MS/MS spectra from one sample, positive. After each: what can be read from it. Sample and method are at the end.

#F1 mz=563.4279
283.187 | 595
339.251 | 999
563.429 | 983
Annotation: Tentative composition C32H60NaO6+. Confidence 0.67. tR 6.9 min.
Annotated peaks: m/z 283.187 C14H28NaO4+; m/z 339.251 C18H36NaO4+; m/z 563.429 C32H60NaO6+ precursor

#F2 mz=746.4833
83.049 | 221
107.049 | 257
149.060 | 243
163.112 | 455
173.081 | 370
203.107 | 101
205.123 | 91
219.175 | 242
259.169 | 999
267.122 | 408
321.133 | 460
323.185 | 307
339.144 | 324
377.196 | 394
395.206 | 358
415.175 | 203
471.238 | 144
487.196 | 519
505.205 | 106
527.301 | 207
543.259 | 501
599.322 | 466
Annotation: Likely formula C42H64O10 ([M+NH4]+, ion C42H68NO10+). Likely class: Benzene and substituted derivatives. Confidence 0.88. tR 6.4 min.
Annotated peaks: m/z 83.049 C5H7O+; m/z 107.049 C7H7O+; m/z 149.060 C9H9O2+; m/z 163.112 C11H15O+; m/z 173.081 C8H13O4+; m/z 203.107 C13H15O2+; m/z 205.123 C13H17O2+; m/z 219.175 C15H23O+; m/z 259.169 C17H23O2+; m/z 267.122 C14H19O5+; m/z 321.133 C17H21O6+; m/z 323.185 C18H27O5+; m/z 339.144 C17H23O7+; m/z 377.196 C21H29O6+; m/z 395.206 C21H31O7+; m/z 415.175 C23H27O7+; m/z 471.238 C27H35O7+; m/z 505.205 C26H33O10+; m/z 527.301 C31H43O7+
Ranked candidates for C42H64O10 [M+NH4]+: CC(C)(C)c1cc(CCC(=O)OCC(CO)(COC(=O)CCO)COC(=O)CCc2cc(C(C)(C)C)c(O)c(C(C)(C)C)c2)cc(C(C)(C)C)c1O (in silico) (6%); CC(C)(C)c1cc(CCC(=O)OCC(CO)(COCCC(=O)O)COC(=O)CCc2cc(C(C)(C)C)c(O)c(C(C)(C)C)c2)cc(C(C)(C)C)c1O (in silico) (6%); none of these (88%)

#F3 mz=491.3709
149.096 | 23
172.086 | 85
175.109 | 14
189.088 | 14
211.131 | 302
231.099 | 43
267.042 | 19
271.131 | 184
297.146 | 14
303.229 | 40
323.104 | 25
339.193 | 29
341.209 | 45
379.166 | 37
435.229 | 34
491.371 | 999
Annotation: Tentative composition C28H52NaO5+. Confidence 0.70. tR 6.8 min.
Annotated peaks: m/z 149.096 C10H13O+; m/z 175.109 C10H16NaO+; m/z 189.088 C10H14NaO2+; m/z 211.131 C10H20NaO3+; m/z 303.229 C18H32NaO2+ loss of C10H20O3; m/z 491.371 C28H52NaO5+ precursor

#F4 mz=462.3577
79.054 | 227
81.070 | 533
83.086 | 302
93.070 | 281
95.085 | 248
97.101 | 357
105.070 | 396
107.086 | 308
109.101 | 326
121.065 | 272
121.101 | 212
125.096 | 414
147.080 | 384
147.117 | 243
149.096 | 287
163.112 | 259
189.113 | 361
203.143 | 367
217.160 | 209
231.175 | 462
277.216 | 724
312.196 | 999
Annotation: Ranked ion formulas (unconfirmed): C28H48NO4+ 0.82. If right, neutral C28H47NO4, [M+H]+. Assuming C28H48NO4+: assigned ions: 277.216 C18H29O2+, 231.175 C16H23O+, 203.143 C14H19O+, 189.113 C9H17O4+, 163.112 C11H15O+, 149.096 C10H13O+, 147.117 C11H15+, 147.080 C10H11O+, 125.096 C8H13O+, 121.101 C9H13+, 121.065 C8H9O+, 109.101 C8H13+, 107.086 C8H11+, 105.070 C8H9+, 97.101 C7H13+, 95.085 C7H11+, 93.070 C7H9+, 83.086 C6H11+, 81.070 C6H9+, 79.054 C6H7+. tR 6.8 min.

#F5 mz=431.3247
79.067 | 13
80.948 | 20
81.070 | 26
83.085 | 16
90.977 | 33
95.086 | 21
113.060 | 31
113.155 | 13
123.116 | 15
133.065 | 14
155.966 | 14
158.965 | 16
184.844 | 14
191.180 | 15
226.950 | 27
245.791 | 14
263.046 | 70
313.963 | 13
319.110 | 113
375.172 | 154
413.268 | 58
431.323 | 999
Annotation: Tentative composition C24H44N2NaO3+. Another ion of the same compound would help confirm this. tR 6.6 min.

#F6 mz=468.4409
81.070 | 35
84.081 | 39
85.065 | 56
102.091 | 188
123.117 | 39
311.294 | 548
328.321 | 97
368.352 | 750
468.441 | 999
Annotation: Likely CCCCCCCCCCCCCCCCCC(=O)OCCN1C(C)(C)CC(O)CC1(C)C or a close isomer (C29H57NO3, [M+H]+). Likely class: Fatty Acyls. Confidence 0.71. tR 6.4 min.
Annotated peaks: m/z 81.070 C6H9+; m/z 84.081 C5H10N+; m/z 85.065 C5H9O+; m/z 102.091 C5H12NO+; m/z 123.117 C9H15+; m/z 311.294 C20H39O2+ loss of C9H19NO; m/z 328.321 C20H42NO2+ loss of C9H16O; m/z 368.352 C23H46NO2+ loss of C6H12O; m/z 468.441 C29H58NO3+ precursor
Ranked candidates for C29H57NO3 [M+H]+: CCCCCCCCCCCCCCCCCC(=O)OCCN1C(C)(C)CC(O)CC1(C)C (71%); none of these (29%)

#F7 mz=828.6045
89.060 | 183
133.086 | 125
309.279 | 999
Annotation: Tentatively CCCCCCCCC=CCCCCCCCC(=O)OCCOCCOCCOCCOCCOCCOCCOCCOCCOCCOCCOCCO or a related isomer (C42H82O14, [M+NH4]+). Confidence 0.68. tR 6.6 min.
Annotated peaks: m/z 89.060 C4H9O2+; m/z 133.086 C6H13O3+; m/z 309.279 C20H37O2+
Ranked candidates for C42H82O14 [M+NH4]+: CCCCCCCCC=CCCCCCCCC(=O)OCCOCCOCCOCCOCCOCCOCCOCCOCCOCCOCCOCCO (68%); none of these (32%)

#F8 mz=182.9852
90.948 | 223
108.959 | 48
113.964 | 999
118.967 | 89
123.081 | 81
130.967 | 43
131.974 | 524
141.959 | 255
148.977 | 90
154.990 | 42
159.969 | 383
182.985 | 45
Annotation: Reads as inorganic or metal-containing ion. Confidence 0.80. tR 6.6 min.

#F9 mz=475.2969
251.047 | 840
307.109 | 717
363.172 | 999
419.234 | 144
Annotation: Tentatively bis(2,4-ditert-butylphenyl) hydrogen phosphate, CC(C)(C)c1ccc(OP(=O)(O)Oc2ccc(C(C)(C)C)cc2C(C)(C)C)c(C(C)(C)C)c1 (C28H43O4P, [M+H]+). Likely class: Organic phosphoric acids and derivatives. Confidence 0.51. tR 6.3 min.
Annotated peaks: m/z 251.047 C12H12O4P+; m/z 307.109 C16H20O4P+ loss of C12H24; m/z 363.172 C20H28O4P+ loss of C8H16; m/z 419.234 C24H36O4P+ loss of C4H8
Ranked candidates for C28H43O4P [M+H]+: bis(2,4-ditert-butylphenyl) hydrogen phosphate, CC(C)(C)c1ccc(OP(=O)(O)Oc2ccc(C(C)(C)C)cc2C(C)(C)C)c(C(C)(C)C)c1 (51%); none of these (49%)

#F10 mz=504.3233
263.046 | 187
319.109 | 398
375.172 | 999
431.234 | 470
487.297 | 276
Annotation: Tentatively CC(C)(C)c1cc2c(c(C(C)(C)C)c1)OP(=O)(O)Oc1c(cc(C(C)(C)C)cc1C(C)(C)C)C2 (C29H43O4P, [M+NH4]+). Confidence 0.63. tR 6.3 min.
Annotated peaks: m/z 263.046 C13H12O4P+; m/z 319.109 C17H20O4P+ loss of C12H27N; m/z 375.172 C21H28O4P+ loss of C8H19N; m/z 431.234 C25H36O4P+ loss of C4H11N; m/z 487.297 C29H44O4P+ loss of NH3
Ranked candidates for C29H43O4P [M+NH4]+: CC(C)(C)c1cc2c(c(C(C)(C)C)c1)OP(=O)(O)Oc1c(cc(C(C)(C)C)cc1C(C)(C)C)C2 (63%); none of these (37%)

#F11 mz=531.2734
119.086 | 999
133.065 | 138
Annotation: Tentative composition C31H40NaO6+. Another ion of the same compound would help confirm this. Confidence 0.62. tR 6.7 min.
Annotated peaks: m/z 119.086 C9H11+; m/z 133.065 C9H9O+

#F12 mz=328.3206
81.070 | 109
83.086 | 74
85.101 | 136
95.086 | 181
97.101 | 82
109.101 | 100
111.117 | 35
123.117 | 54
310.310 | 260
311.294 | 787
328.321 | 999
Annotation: Likely NAE 18:0, CCCCCCCCCCCCCCCCCC(=O)NCCO or a close isomer (C20H41NO2, [M+H]+). Likely class: Organonitrogen compounds. Confidence 0.82. tR 6.5 min.
Annotated peaks: m/z 81.070 C6H9+; m/z 83.086 C6H11+; m/z 85.101 C6H13+; m/z 95.086 C7H11+; m/z 97.101 C7H13+; m/z 109.101 C8H13+; m/z 111.117 C8H15+; m/z 123.117 C9H15+; m/z 310.310 C20H40NO+ loss of H2O; m/z 311.294 C20H39O2+ loss of NH3; m/z 328.321 C20H42NO2+ precursor
Ranked candidates for C20H41NO2 [M+H]+: NAE 18:0, CCCCCCCCCCCCCCCCCC(=O)NCCO (82%); none of these (18%)

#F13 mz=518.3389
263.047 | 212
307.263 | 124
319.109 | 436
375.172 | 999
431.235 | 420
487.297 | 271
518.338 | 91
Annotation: Ranked ion formulas (unconfirmed): C30H49NO4P+ 0.42. Mass differences fit CH5N to 487.297. tR 6.4 min.

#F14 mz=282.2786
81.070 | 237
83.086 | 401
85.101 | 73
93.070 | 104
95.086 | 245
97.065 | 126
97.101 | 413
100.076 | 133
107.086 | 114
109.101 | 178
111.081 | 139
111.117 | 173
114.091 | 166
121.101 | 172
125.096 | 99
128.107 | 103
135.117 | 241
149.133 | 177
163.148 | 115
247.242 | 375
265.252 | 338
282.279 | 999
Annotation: A weak lead: FA 18:1 amide, C18H35NO, [M+H]+. Confidence 0.52. tR 6.3 min.
Annotated peaks: m/z 81.070 C6H9+; m/z 83.086 C6H11+ loss of C12H25NO; m/z 85.101 C6H13+ loss of C12H23NO; m/z 93.070 C7H9+ loss of C11H27NO; m/z 95.086 C7H11+ loss of C11H25NO; m/z 97.065 C6H9O+ loss of C12H27N; m/z 97.101 C7H13+ loss of C11H23NO; m/z 100.076 C5H10NO+ loss of C13H26; m/z 107.086 C8H11+ loss of C10H25NO; m/z 109.101 C8H13+ loss of C10H23NO; m/z 111.081 C7H11O+ loss of C11H25N; m/z 111.117 C8H15+ loss of C10H21NO; m/z 114.091 C6H12NO+ loss of C12H24; m/z 121.101 C9H13+ loss of C9H23NO; m/z 125.096 C8H13O+ loss of C10H23N; m/z 128.107 C7H14NO+ loss of C11H22; m/z 135.117 C10H15+ loss of C8H21NO; m/z 149.133 C11H17+ loss of C7H19NO; m/z 247.242 C18H31+ loss of H2O + NH3; m/z 265.252 C18H33O+ loss of NH3; m/z 282.279 C18H36NO+ precursor

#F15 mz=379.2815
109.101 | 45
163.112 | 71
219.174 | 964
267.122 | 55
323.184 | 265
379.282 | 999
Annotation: Tentative composition C23H39O4+. Confidence 0.69. tR 6.4 min.
Annotated peaks: m/z 109.101 C8H13+; m/z 163.112 C11H15O+; m/z 219.174 C15H23O+ loss of C8H16O3; m/z 379.282 C23H39O4+ precursor

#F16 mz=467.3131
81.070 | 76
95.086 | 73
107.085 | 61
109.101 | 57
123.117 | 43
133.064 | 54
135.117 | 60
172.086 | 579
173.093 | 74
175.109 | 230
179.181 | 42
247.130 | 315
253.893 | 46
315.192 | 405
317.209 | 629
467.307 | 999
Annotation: Ranked ion formulas (unconfirmed): C28H44NaO4+ 0.12. By mass alone: 135.117 C10H15+, 123.117 C9H15+, 109.101 C8H13+, 107.085 C8H11+, 95.086 C7H11+, 81.070 C6H9+. tR 6.8 min.

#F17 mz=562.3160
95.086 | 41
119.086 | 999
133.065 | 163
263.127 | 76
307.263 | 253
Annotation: Ranked ion formulas (unconfirmed): C34H44NO6+ 0.60. Assuming C34H44NO6+: main product ions: 307.263 C20H35O2+, 263.127 C15H19O4+, 133.065 C9H9O+, 119.086 C9H11+, 95.086 C7H11+. tR 6.5 min.

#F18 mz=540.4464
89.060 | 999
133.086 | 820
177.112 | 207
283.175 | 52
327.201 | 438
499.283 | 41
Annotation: Tentatively CCCCCCCCCCCCCCOCCOCCOCCOCCOCCOCCOCCO or a related isomer (C28H58O8, [M+NH4]+). Likely class: Organooxygen compounds. Confidence 0.61. tR 6.3 min.
Annotated peaks: m/z 283.175 C12H27O7+; m/z 327.201 C14H31O8+
Ranked candidates for C28H58O8 [M+NH4]+: CCCCCCCCCCCCCCOCCOCCOCCOCCOCCOCCOCCO (61%); none of these (39%)

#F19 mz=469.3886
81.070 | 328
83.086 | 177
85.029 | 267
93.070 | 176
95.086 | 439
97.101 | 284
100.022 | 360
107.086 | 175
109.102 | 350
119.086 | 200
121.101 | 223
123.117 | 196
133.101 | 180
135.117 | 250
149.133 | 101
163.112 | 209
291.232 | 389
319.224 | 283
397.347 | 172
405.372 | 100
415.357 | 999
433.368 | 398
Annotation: Tentative composition C28H53O5+. This scan alone may not settle the call. Confidence 0.72. tR 6.7 min.
Annotated peaks: m/z 81.070 C6H9+; m/z 83.086 C6H11+; m/z 85.029 C4H5O2+; m/z 93.070 C7H9+; m/z 95.086 C7H11+; m/z 97.101 C7H13+; m/z 107.086 C8H11+; m/z 109.102 C8H13+; m/z 119.086 C9H11+; m/z 121.101 C9H13+; m/z 123.117 C9H15+; m/z 133.101 C10H13+; m/z 135.117 C10H15+; m/z 149.133 C11H17+; m/z 163.112 C11H15O+; m/z 397.347 C28H45O+ loss of H8O4; m/z 405.372 C27H49O2+ loss of CH2O2 + H2O; m/z 415.357 C28H47O2+ loss of 3 H2O; m/z 433.368 C28H49O3+ loss of 2 H2O

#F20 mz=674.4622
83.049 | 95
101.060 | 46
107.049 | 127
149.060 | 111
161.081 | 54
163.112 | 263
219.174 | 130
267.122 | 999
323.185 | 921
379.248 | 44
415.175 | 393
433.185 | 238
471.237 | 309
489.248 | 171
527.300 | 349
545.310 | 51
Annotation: Likely CC(C)(C)c1cc(CCC(=O)OCC(CO)(CO)COC(=O)CCc2cc(C(C)(C)C)c(O)c(C(C)(C)C)c2)cc(C(C)(C)C)c1O (C39H60O8, [M+NH4]+). Likely class: Benzene and substituted derivatives. Confidence 0.77. tR 6.5 min.
Annotated peaks: m/z 83.049 C5H7O+; m/z 101.060 C5H9O2+; m/z 107.049 C7H7O+ hydroxybenzyl; m/z 149.060 C9H9O2+; m/z 161.081 C7H13O4+; m/z 163.112 C11H15O+; m/z 219.174 C15H23O+ from *Cc1cc(C(C)(C)C)c(O)c(C(C)(C)C)c1; m/z 267.122 C14H19O5+; m/z 323.185 C18H27O5+; m/z 379.248 C22H35O5+; m/z 433.185 C23H29O8+; m/z 489.248 C27H37O8+ loss of C12H27N; m/z 545.310 C31H45O8+ loss of C8H19N
Ranked candidates for C39H60O8 [M+NH4]+: CC(C)(C)c1cc(CCC(=O)OCC(CO)(CO)COC(=O)CCc2cc(C(C)(C)C)c(O)c(C(C)(C)C)c2)cc(C(C)(C)C)c1O (77%); none of these (23%)

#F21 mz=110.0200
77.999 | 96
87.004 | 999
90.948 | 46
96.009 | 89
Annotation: Likely magnesium adduct ion: MgC2H4N3O+. This scan alone may not settle the call. Confidence 0.90. tR 6.7 min.

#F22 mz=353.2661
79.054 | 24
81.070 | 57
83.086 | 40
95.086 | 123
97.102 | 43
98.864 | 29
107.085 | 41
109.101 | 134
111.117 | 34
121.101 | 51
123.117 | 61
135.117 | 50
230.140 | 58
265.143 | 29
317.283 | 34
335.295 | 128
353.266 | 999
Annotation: The ion is C19H38NaO4+. This scan alone may not settle the call. Confidence 0.92. tR 6.3 min.
Annotated peaks: m/z 79.054 C6H7+; m/z 81.070 C6H9+; m/z 83.086 C6H11+; m/z 95.086 C7H11+; m/z 97.102 C7H13+; m/z 107.085 C8H11+; m/z 109.101 C8H13+; m/z 111.117 C8H15+; m/z 121.101 C9H13+; m/z 123.117 C9H15+; m/z 135.117 C10H15+; m/z 353.266 C19H38NaO4+ precursor

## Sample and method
Source: Homo sapiens
Mass spectrometer: Q Exactive
Extract: methanol-water (1:1)
Method: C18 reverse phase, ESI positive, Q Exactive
Clinical group: no disease reported
Material: tooth powder
Dataset: phase2 1000 teeth
MassIVE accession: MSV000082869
